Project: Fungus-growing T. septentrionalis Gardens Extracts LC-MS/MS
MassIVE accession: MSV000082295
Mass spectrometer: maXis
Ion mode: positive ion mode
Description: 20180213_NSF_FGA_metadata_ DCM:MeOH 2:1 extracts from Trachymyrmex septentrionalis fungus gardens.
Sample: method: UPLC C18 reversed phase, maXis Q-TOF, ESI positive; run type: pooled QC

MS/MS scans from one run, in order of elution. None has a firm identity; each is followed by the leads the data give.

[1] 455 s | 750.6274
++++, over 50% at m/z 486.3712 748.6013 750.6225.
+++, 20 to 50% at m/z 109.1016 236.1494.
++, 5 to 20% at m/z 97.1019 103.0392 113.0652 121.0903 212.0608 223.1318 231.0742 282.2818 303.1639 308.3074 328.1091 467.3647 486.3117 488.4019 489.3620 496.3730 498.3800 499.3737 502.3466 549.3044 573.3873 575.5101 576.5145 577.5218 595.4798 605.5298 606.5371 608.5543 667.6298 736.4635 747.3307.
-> Ion formula probably C45H84NO7+. A better scan would help confirm this.

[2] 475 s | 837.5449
++++, over 50% at m/z 577.5157.
+++, 20 to 50% at m/z 575.5036 [C37H67O4+] 578.5240.
++, 5 to 20% at m/z 109.1003 [C8H13+] 119.0883 121.1042 153.1257 165.1644 [C12H21+] 168.0866 173.1051 184.0688 200.9555 239.2324 241.0776 260.0603 263.2431 265.2532 [C18H33O+] 274.2796 274.9453 [C4H4O12P+] 283.0184 313.2745 [C19H37O3+] 340.1980 464.9926 465.2292 487.3046 [C22H48O9P+] 576.4896 579.5089 597.4999 [C36H70O4P+] 632.2641 673.4277 [C32H66O12P+] 676.5582 761.4921 [C40H74O11P+] 764.4532 780.5488 782.4377 791.2702.
-> Likely the lipid PI 34:1 (C43H81O13P, [M+H]+).

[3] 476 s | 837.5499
++++, over 50% at m/z 577.5146.
+++, 20 to 50% at m/z 239.2400 575.5163 576.4987 578.5150.
++, 5 to 20% at m/z 146.9576 146.9800 149.1273 151.1490 [C11H19+] 185.0826 265.2525 [C18H33O+] 313.2548 [C22H33O+] 356.2652 384.3017 440.7766 576.5714 577.7850 597.5101 [C36H69O6+] 737.6100 782.5713 785.4609.
+, up to 5% at m/z 126.1245 162.9733 184.0726 209.1280 262.0761 465.1756 [C16H34O13P+] 493.1599 528.2241 573.2963 575.4488 [C32H63O8+] 579.5378 [C37H71O4+] 604.4695 748.5175 790.2253 790.4025.
-> Ion C43H82O13P+, likely [M+H]+ of C43H81O13P; structure open.
